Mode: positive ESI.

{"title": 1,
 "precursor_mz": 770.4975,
 "ions": [[164.0081,14],[184.0732,100,"C5H15NO4P+"],[195.0022,40],[277.2170,11,"C18H29O2+"],[313.2717,16],[341.3051,15,"C21H41O3+"],[433.2337,26],[459.2500,19,"C23H40O7P+"],[597.4787,12],[611.4677,29,"C39H63O5+ (C2H10NO5P lost)"],[612.4688,17],[627.5315,27],[628.5371,15],[629.4763,12]]}
Call: Best ion formula, uncertain: C41H73NO10P+. This scan alone may not settle the call. Confidence 0.83. RT 503 s.

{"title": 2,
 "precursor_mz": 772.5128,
 "ions": [[109.1023,9],[184.0728,100,"C5H15NO4P+"],[185.0782,9],[195.0014,30],[337.2739,17,"C21H37O3+"],[339.2923,11,"C24H37N+•"],[433.2361,18,"C21H38O7P+"],[459.2471,12],[491.3744,14,"C30H51O5+"],[613.4857,45],[614.4874,18],[631.4903,11],[769.4890,12],[770.4971,9]]}
Call: Best ion formula, uncertain: C41H75NO10P+. Confidence 0.78. RT 522 s.

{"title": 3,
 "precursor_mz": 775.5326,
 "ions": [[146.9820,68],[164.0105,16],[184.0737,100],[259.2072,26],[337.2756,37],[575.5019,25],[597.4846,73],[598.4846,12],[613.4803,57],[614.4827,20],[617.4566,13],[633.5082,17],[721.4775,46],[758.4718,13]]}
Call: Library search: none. No formula scored well. Precursor loses C6H10O5 to 613.4803. RT 528 s.

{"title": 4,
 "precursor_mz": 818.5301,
 "ions": [[86.0965,11,"C5H12N+"],[146.9806,30,"C3HNO6+•"],[184.0733,78],[185.0773,6],[595.4638,4],[635.4647,100],[636.4678,49],[637.4714,11],[759.4583,65,"C41H69NaO9P+ (C3H9N lost)"],[760.4581,30],[761.4688,6],[815.5532,5],[816.5740,5],[818.5312,71,"C44H78NNaO9P+ precursor"]]}
Call: C44H78NNaO9P+; most likely C44H78NO9P as [M+Na]+. No structure assigned. Confidence 0.81. RT 537 s.

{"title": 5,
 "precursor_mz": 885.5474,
 "ions": [[184.0738,19,"C9H12O4+•"],[283.0194,100,"C6H13NaO9P+"],[284.0240,6],[293.2179,4],[603.5359,10,"C39H71O4+"],[604.5431,9],[625.5195,9,"C41H69O4+"],[626.5179,5],[635.4634,4,"C32H69NaO8P+"],[759.4589,7],[818.5311,8],[819.5324,5],[883.4736,4],[885.5510,31,"C45H83NaO13P+ precursor"]]}
Call: C45H83NaO13P+; most likely C45H83O13P as [M+Na]+. No structure assigned. Class: Glycerophospholipids. Confidence 0.84. RT 538 s.

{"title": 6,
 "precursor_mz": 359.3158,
 "ions": [[67.0547,12,"C5H7+"],[71.0862,29,"C5H11+"],[81.0705,30,"C6H9+"],[83.0859,11,"C6H11+"],[85.1013,38,"C6H13+"],[95.0856,100,"C7H11+"],[97.1021,21,"C7H13+"],[109.1007,53,"C8H13+"],[123.1184,19],[137.1320,16,"C10H17+"],[267.2700,14],[285.2777,19],[341.3044,78],[342.3082,11]]}
Call: Probably MG 18:0, C21H42O4, as [M+H]+. Confidence 0.76. RT 551 s.

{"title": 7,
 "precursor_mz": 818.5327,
 "ions": [[146.9809,9],[184.0731,100],[185.0744,7],[635.4653,72],[636.4656,32],[637.4714,9],[638.4813,7],[759.4628,35],[760.4651,14],[761.4717,8,"C41H71NaO9P+ (C3H7N lost)"],[815.5346,8],[816.5302,11],[816.5693,8],[818.5376,26,"C44H78NNaO9P+ precursor"]]}
Call: Best ion formula, uncertain: C44H78NNaO9P+. Confidence 0.83. RT 573 s.

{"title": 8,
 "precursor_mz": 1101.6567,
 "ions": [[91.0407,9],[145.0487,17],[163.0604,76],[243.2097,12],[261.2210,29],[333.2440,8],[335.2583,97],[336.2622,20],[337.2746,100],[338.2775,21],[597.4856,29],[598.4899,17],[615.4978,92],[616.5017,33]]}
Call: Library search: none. No formula scored well. By mass alone: 163.0604 C6H11O5+. Possible markers: 163.0604 (hexose oxonium). RT 574 s.

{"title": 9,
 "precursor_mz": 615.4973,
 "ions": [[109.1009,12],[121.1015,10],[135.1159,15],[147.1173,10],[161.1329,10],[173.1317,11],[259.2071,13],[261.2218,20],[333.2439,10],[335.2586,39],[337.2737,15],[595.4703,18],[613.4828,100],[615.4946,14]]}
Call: Composition C39H67O5+; not identified further. RT 576 s.

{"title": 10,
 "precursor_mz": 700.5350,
 "ions": [[109.1017,10,"C8H13+"],[184.0746,9],[248.2375,70,"C17H30N+"],[249.2398,13],[258.2434,9,"C15H32NO2+"],[262.2529,100,"C18H32N+"],[263.2548,20],[280.2643,10,"C18H34NO+"],[502.4624,28,"C33H60NO2+ (C6H14O7 lost)"],[503.4636,11],[520.4732,17,"C33H62NO3+ (C6H12O6 lost)"],[599.5011,44],[600.5091,22],[601.5165,19]]}
Call: Probably HexCer 33:2;O3, C39H73NO9, as [M+H]+. Confidence 0.85. RT 585 s.

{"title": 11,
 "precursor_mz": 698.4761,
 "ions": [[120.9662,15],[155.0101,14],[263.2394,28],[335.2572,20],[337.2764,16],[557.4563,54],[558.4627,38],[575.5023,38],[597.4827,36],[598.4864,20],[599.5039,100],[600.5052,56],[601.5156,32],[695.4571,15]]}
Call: Composition C38H69NO8P+; not identified further. RT 594 s.

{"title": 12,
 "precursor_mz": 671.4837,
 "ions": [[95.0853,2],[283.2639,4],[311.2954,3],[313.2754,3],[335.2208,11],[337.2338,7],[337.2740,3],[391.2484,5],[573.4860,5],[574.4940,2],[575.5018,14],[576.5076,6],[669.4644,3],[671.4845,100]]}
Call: Best ion formula, uncertain: C39H68NaO7+. This scan alone may not settle the call. RT 606 s.

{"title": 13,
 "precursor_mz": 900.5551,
 "ions": [[164.0100,7],[206.0191,14,"C4H10NNaO5P+"],[286.0711,8,"C15H12NO5+"],[290.0397,31,"C8H14NNaO7P+"],[308.0482,14],[326.0623,100,"C8H18NNaO9P+"],[327.0692,9],[575.5038,9,"C37H67O4+"],[597.4865,14],[601.5207,60,"C39H69O4+"],[602.5264,22],[695.4575,10],[738.5018,6],[900.5574,53,"C45H84NNaO13P+ precursor"]]}
Call: Tentatively CCCCCC=CCC=CCCCCCCCC(=O)OC(COC(=O)CCCCCCCCCCCCCCC)COP(=O)(O)OCCNCC1(O)OCC(O)C(O)C1O or a related isomer (C45H84NO13P, [M+Na]+). Class: Glycerophospholipids. Confidence 0.67. RT 644 s.
Possible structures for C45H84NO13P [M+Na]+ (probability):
- CCCCCC=CCC=CCCCCCCCC(=O)OC(COC(=O)CCCCCCCCCCCCCCC)COP(=O)(O)OCCNCC1(O)OCC(O)C(O)C1O (67%)
- CCCCCC=CCC=CCCCCCCCC(=O)OC(COC(=O)CCCCCCCCCCCCCCC)COP(=O)(O)OCCNC1OC(CO)C(O)C(O)C1O (5%)
- not listed (28%)

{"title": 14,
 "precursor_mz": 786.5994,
 "ions": [[125.0000,3],[146.9812,8],[184.0734,100,"C5H15NO4P+"],[185.0768,14],[186.0773,8],[577.5192,3],[599.4970,3],[600.5028,5],[724.4990,5],[782.5648,3],[783.5685,9],[784.4869,17],[784.5715,3],[786.6020,5,"C44H85NO8P+ precursor"]]}
Call: Best ion formula, uncertain: C44H85NO8P+. This scan alone may not settle the call. Confidence 0.82. RT 660 s.

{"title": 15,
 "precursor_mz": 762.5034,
 "ions": [[120.9658,5],[164.0085,17,"C2H8NNaO4P+"],[184.0735,100],[185.0771,6],[599.5018,7,"C37H68NaO4+ (C4H6NO4P lost)"],[600.5109,2],[621.4835,11],[622.4880,6],[719.4596,6],[720.4634,3],[760.5847,7],[762.5049,11,"C41H74NNaO8P+ precursor"]]}
Call: Best ion formula, uncertain: C41H74NNaO8P+. Class: Glycerophospholipids. Confidence 0.64. RT 676 s.

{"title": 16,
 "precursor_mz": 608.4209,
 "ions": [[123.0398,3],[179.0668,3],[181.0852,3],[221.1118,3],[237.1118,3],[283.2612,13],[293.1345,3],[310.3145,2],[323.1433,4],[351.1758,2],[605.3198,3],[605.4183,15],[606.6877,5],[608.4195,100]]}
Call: Best ion formula, uncertain: C36H60NNaO3P+. Another ion of the same compound would help confirm this. RT 681 s.

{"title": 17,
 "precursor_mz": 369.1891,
 "ions": [[123.0424,42,"C5H8NaO2+"],[125.0194,36],[137.0596,100,"C8H9O2+"],[181.0829,92,"C8H14NaO3+ (C9H16O4 lost)"],[183.0629,44,"C7H12NaO4+ (C10H18O3 lost)"],[195.0975,46],[209.0837,69],[221.1147,36,"C11H18NaO3+ (C6H12O4 lost)"],[237.1087,38],[295.1509,44],[367.2065,36]]}
Call: C17H30NaO7+; most likely C17H30O7 as [M+Na]+. No structure assigned. This scan alone may not settle the call. Confidence 0.84. RT 697 s.

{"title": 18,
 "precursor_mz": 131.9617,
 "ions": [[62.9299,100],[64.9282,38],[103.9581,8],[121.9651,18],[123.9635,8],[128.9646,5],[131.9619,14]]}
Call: Reads as inorganic or metal-containing ion. Confidence 0.80. RT 748 s.

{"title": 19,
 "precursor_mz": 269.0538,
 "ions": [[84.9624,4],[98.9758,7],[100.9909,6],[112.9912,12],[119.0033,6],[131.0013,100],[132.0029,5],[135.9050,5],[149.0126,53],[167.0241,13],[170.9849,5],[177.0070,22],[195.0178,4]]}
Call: Reads as metal adduct ion. Confidence 0.70. RT 831 s.

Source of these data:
Source given for the study: food metagenome
Instrument: maXis
Preparation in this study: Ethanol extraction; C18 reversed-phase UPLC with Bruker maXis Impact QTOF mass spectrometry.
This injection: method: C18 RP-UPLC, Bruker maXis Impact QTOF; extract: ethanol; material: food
Title: ONR - Human Diet - QTOF
Tags: food
